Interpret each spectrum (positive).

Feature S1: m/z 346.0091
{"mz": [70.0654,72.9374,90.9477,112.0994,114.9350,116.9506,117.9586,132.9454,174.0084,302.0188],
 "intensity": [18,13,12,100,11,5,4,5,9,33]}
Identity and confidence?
Reads as iron adduct ion (FeC10H14N2O8+). Retention 8.7 min.

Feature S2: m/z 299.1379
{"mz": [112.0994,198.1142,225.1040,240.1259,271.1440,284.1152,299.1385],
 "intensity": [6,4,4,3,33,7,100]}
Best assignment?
Tentative composition C17H19N2O3+. A better scan would help confirm this. Retention 8.7 min.
Peaks:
- m/z 299.1385 precursor
- m/z 284.1152 C16H16N2O3+•
- m/z 271.1440 C16H19N2O2+
- m/z 198.1142 C13H14N2+•

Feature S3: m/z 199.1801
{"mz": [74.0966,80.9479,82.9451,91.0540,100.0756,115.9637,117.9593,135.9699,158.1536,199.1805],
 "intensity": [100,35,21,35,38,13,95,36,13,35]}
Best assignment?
Ion C11H23N2O+, likely [M+H]+ of C11H22N2O; structure open. Retention 8.6 min.

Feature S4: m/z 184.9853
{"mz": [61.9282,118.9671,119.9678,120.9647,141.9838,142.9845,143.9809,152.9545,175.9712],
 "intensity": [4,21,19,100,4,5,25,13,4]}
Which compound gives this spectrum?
Reads as inorganic or metal-containing ion. Retention 8.5 min.

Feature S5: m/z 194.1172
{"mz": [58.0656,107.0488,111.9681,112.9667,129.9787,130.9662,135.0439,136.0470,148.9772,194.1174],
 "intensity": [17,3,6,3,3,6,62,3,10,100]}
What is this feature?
Composition C11H16NO2+; not identified further. A better scan would help confirm this. Retention 8.7 min.
Possible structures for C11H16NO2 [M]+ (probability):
- (4-carboxyphenyl)methyl-trimethylazanium, C[N+](C)(C)Cc1ccc(C(=O)O)cc1: 47%
- none of these: 53%
Peaks:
- m/z 194.1174 precursor
- m/z 135.0439 C8H7O2+
- m/z 107.0488 C7H7O+
- m/z 58.0656 C3H8N+

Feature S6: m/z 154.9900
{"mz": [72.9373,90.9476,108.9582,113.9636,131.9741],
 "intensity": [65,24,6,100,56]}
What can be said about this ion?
Reads as inorganic or metal-containing ion. Retention 8.5 min.

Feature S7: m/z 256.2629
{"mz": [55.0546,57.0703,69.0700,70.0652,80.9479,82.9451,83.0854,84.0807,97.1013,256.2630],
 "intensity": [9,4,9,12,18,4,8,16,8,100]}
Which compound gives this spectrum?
Composition C16H34NO+; not identified further. Retention 8.6 min.
Peaks:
- m/z 256.2630 precursor
- m/z 97.1013 C7H13+
- m/z 84.0807 C5H10N+
- m/z 83.0854 C6H11+
- m/z 70.0652 C4H8N+
- m/z 69.0700 C5H9+
- m/z 57.0703 C4H9+
- m/z 55.0546 C4H7+

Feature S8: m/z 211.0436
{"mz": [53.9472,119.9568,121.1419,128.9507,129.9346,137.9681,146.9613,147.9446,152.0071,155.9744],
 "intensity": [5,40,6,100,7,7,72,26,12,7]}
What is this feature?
Reads as inorganic or metal-containing ion. Retention 8.7 min.

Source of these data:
Sample origin: Homo sapiens
Instrument: Q Exactive
Time: Visit1
Clinical group: sleep deprivation
Material: blood plasma
Sampling clock time: 11:15
Extract: methanol-water (4:1)
Method: C18 positive mode Q Exactive
Data set: ONR Primary - Human-Plasma
